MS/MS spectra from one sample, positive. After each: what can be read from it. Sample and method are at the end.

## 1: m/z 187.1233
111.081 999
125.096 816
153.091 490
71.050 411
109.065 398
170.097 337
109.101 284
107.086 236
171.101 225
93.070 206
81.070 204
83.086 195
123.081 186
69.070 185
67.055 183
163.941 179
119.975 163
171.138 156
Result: Neutral losses: NH3 to 170.097. Composition C12H15N2+; not identified further. This scan alone may not settle the call. Much of the strong signal is not assigned to this ion. Retention time: 2.3 min.

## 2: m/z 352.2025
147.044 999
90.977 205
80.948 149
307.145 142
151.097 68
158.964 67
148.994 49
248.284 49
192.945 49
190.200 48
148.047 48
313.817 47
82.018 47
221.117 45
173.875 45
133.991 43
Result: Neutral losses: C2H7N to 307.145. Fragments with one fitting formula: 151.097 C6H15O4+. Candidate ion formulas, none certain: C21H26N3O2+ (score 0.18, explains 31%). Retention time: 3.8 min.

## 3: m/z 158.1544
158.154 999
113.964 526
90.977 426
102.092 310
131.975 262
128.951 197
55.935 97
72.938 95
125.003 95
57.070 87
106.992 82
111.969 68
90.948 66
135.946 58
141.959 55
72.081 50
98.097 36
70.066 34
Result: Neutral losses: C4H8 to 102.092. Ion C9H20NO+, likely [M+H]+ of C9H19NO; structure open. Much of the strong signal is not assigned to this ion. Retention time: 4.3 min.

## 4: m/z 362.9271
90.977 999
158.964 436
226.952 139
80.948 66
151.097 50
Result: Reads as salt cluster ion (C5H5O10Na6+). Retention time: 6.1 min.

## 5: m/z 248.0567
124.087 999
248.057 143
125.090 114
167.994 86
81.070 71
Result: Fragments with one fitting formula: 81.070 C6H9+. Retention time: 8.1 min.

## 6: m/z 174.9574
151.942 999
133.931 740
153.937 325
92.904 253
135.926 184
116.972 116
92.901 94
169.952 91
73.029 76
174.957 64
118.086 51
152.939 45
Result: Reads as inorganic or metal-containing ion. Retention time: 8.2 min.

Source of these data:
Sample origin: Mus musculus
Acquired on: Q Exactive
Study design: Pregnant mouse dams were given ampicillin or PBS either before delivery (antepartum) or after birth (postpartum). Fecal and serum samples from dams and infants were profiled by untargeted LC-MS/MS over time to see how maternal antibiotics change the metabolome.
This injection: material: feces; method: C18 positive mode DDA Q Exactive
Dataset: Maternal Infant Mouse Antibiotics
